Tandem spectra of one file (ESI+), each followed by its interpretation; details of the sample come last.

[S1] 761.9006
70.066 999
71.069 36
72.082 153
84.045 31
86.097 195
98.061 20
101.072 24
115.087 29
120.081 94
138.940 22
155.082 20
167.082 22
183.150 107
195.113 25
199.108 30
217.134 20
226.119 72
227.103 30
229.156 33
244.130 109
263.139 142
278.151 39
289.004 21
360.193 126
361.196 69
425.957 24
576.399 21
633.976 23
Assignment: Fragments with one fitting formula: 120.081 C8H10N+, 86.097 C5H12N+. tR 717 s.

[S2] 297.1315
66.018 12
69.092 12
71.087 15 C5H11+
137.967 16
148.059 15
154.150 18
195.064 96 C8H12NaO4+
203.121 18
211.095 120 C9H16NaO4+ (C4H6O2 lost)
251.119 25
256.284 19
260.710 14
267.073 15
269.130 17
294.891 19
297.132 999 C13H22NaO6+ (precursor)
Assignment: Tentative composition C13H22NaO6+. Another ion of the same compound would help confirm this. Estimated probability 0.58. tR 720 s.

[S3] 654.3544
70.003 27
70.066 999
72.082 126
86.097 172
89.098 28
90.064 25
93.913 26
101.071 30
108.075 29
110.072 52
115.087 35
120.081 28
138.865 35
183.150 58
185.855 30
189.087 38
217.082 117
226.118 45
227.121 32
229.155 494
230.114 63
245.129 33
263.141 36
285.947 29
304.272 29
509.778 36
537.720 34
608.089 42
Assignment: Fragments with one fitting formula: 110.072 C5H8N3+, 86.097 C5H12N+. tR 722 s.

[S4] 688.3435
70.066 999 C4H8N+
71.069 47
72.082 55 C4H10N+
74.061 21
86.097 175 C5H12N+
101.072 20
110.072 89 C5H8N3+
116.071 161 C5H10NO2+
120.081 51 C8H10N+
155.082 26
173.129 20
183.150 70 C10H19N2O+
211.145 23
217.134 27
226.119 76 C10H16N3O3+
229.155 74 C11H21N2O3+
230.114 125
245.114 22
337.223 21
340.163 48 C14H22N5O5+
453.246 23
465.176 251 C22H26N4NaO6+
548.249 52 C27H35N5NaO6+
578.260 186 C28H37N5NaO7+
661.333 250 C33H46N6NaO7+ (HCN lost)
688.346 94 C34H47N7NaO7+ (precursor)
Assignment: Tentative composition C34H47N7NaO7+. Another ion of the same compound would help confirm this. Estimated probability 0.78. tR 723 s.

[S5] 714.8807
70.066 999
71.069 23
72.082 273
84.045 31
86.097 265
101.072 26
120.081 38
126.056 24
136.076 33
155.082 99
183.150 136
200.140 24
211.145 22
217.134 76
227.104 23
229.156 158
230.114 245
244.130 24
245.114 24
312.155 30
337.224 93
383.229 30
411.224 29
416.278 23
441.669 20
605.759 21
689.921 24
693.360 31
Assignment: Fragments with one fitting formula: 155.082 C7H11N2O2+, 86.097 C5H12N+. tR 724 s.

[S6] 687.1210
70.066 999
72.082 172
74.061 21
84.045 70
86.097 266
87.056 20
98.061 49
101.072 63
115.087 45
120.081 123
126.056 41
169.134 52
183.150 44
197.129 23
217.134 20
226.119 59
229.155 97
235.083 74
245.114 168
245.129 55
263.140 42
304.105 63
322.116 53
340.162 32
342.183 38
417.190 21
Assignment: Fragments with one fitting formula: 169.134 C9H17N2O+, 120.081 C8H10N+, 101.072 C4H9N2O+, 86.097 C5H12N+, 84.045 C4H6NO+. tR 727 s.

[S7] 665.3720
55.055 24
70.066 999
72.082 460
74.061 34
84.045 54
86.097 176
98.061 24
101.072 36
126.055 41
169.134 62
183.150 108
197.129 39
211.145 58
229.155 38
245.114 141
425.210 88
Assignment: Fragments with one fitting formula: 169.134 C9H17N2O+, 86.097 C5H12N+, 84.045 C4H6NO+. tR 733 s.

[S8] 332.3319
50.045 28
53.993 26
58.066 73 C3H8N+
61.976 31
76.059 31
89.908 29
91.055 354 C7H7+
144.045 49
154.008 31
186.041 32
186.965 37
194.959 37
240.269 250 C16H34N+ (C7H8 lost)
267.215 40
332.332 999 C23H42N+ (precursor)
Assignment: Composition C23H42N+; not identified further. Class: Benzene and substituted derivatives. This scan alone may not settle the call. Estimated probability 0.98. tR 735 s.

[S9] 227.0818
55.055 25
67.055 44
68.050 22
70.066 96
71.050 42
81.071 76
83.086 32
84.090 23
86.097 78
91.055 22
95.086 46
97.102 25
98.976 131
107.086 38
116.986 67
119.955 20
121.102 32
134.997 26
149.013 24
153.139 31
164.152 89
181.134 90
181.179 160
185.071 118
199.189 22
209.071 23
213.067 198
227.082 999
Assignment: Composition C13H11N2O2+; not identified further. This scan alone may not settle the call. tR 751 s.

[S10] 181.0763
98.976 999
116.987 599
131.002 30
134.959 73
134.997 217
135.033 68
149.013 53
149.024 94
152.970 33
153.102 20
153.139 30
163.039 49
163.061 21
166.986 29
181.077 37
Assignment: Tentative composition C12H9N2+. Another ion of the same compound would help confirm this. Some main peaks are unassigned, so the spectrum may be mixed. tR 751 s.

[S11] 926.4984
70.066 999 C4H8N+
86.097 179 C5H12N+
98.061 73 C5H8NO+
120.081 491 C8H10N+
126.055 151 C6H8NO2+
167.118 44 C9H15N2O+
195.113 186 C10H15N2O2+
217.134 429 C13H17N2O+
226.119 48 C10H16N3O3+
227.103 135 C10H15N2O4+
229.119 40 C10H17N2O4+
233.166 69 C14H21N2O+
245.116 66 C11H13N6O+
245.129 406 C14H17N2O2+
314.187 39
340.163 60
342.182 348 C19H24N3O3+
344.182 68
358.213 72
427.272 132
455.267 255
472.291 49
486.272 62
502.593 42
583.326 310
588.694 43
601.794 40
926.500 669 C45H68N9O12+ (precursor)
Assignment: Ion C45H68N9O12+, likely [M+H]+ of C45H67N9O12; structure open. Estimated probability 0.76. tR 753 s.

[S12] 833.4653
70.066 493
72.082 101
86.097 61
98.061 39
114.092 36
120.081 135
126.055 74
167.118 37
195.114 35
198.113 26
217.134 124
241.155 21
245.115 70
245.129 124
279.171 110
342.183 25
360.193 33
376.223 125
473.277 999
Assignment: Fragments with one fitting formula: 126.055 C6H8NO2+, 120.081 C8H10N+, 86.097 C5H12N+. tR 756 s.

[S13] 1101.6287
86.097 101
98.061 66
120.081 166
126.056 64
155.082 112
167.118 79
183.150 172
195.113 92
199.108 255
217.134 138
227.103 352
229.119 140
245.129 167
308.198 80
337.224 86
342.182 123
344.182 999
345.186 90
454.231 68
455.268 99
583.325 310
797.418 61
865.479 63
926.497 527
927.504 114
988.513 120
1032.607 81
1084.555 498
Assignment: Fragments with one fitting formula: 167.118 C9H15N2O+, 155.082 C7H11N2O2+, 126.056 C6H8NO2+, 120.081 C8H10N+, 98.061 C5H8NO+, 86.097 C5H12N+. tR 765 s.

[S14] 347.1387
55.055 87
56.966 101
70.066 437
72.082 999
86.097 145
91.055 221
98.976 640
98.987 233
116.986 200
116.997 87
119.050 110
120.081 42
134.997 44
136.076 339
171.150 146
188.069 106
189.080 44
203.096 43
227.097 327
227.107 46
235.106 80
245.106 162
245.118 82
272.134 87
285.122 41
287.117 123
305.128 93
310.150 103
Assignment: Mass differences fit C2H4O2 to 287.117. Fragments with one fitting formula: 171.150 C9H19N2O+, 136.076 C8H10NO+, 91.055 C7H7+, 86.097 C5H12N+. tR 775 s.

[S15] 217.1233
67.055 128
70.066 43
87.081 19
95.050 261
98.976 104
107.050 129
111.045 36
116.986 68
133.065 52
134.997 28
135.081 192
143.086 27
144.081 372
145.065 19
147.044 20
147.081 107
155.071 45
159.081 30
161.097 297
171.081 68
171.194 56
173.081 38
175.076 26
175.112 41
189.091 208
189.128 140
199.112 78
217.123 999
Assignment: Mass differences fit H2O to 199.112, CO to 189.128, C2H4 to 189.091, C2H6O to 171.081. Fragments with one fitting formula: 144.081 C10H10N+, 143.086 C11H11+, 135.081 C9H11O+, 111.045 C6H7O2+, 107.050 C7H7O+, 95.050 C6H7O+. tR 779 s.

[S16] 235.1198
57.071 152 C4H9+
70.066 34 C4H8N+
110.072 158 C5H8N3+
162.103 37 C9H12N3+ (C2H3NO2 lost)
166.062 29 C7H8N3O2+ (C4H7N lost)
179.107 221
212.178 23
225.895 20
235.120 999 C11H15N4O2+ (precursor)
Assignment: Composition C11H15N4O2+; not identified further. Class: Carboxylic acids and derivatives. Estimated probability 1.00. tR 782 s.

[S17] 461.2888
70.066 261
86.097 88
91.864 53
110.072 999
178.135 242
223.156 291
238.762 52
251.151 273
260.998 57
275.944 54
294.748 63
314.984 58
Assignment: Fragments with one fitting formula: 110.072 C5H8N3+, 86.097 C5H12N+. tR 785 s.

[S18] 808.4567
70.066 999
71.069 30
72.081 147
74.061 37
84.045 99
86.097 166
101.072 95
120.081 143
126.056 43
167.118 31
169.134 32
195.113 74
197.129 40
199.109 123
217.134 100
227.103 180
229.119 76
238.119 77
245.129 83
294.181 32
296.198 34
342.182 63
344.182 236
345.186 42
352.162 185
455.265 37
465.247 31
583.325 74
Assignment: Fragments with one fitting formula: 120.081 C8H10N+, 101.072 C4H9N2O+, 86.097 C5H12N+, 84.045 C4H6NO+, 72.081 C4H10N+. tR 786 s.

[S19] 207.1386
57.071 470 C4H9+
67.055 19 C5H7+
85.066 113 C5H9O+
95.050 80 C6H7O+
98.976 69
101.009 21
105.070 21 C8H9+
107.050 73 C7H7O+
116.986 18
119.019 143
121.065 70 C8H9O+ (C5H10O lost)
123.045 38 C7H7O2+ (C6H12 lost)
123.081 84 C8H11O+ (C5H8O lost)
132.959 29
135.081 128 C9H11O+ (C4H8O lost)
137.030 27
140.914 17
147.081 20 C10H11O+ (C3H8O lost)
149.096 154 C10H13O+ (C3H6O lost)
151.076 166 C9H11O2+ (C4H8 lost)
161.030 279
161.096 122 C11H13O+ (C2H6O lost)
163.112 35 C11H15O+ (C2H4O lost)
165.066 21
165.091 31 C10H13O2+ (C3H6 lost)
179.041 170
189.128 33 C13H17O+ (H2O lost)
207.139 999 C13H19O2+ (precursor)
Assignment: Ion C13H19O2+, likely [M+H]+ of C13H18O2; structure open. Estimated probability 0.88. tR 788 s.

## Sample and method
Source: Pseudomonas frederiksbergensis
Acquired on: Q Exactive
Preparation in this study: Strains cultured, extracted and analyzed by LC-MS/MS on a Q Exactive.
Strain: OS210
Title: Tiny Earth JGI strains Batch 1
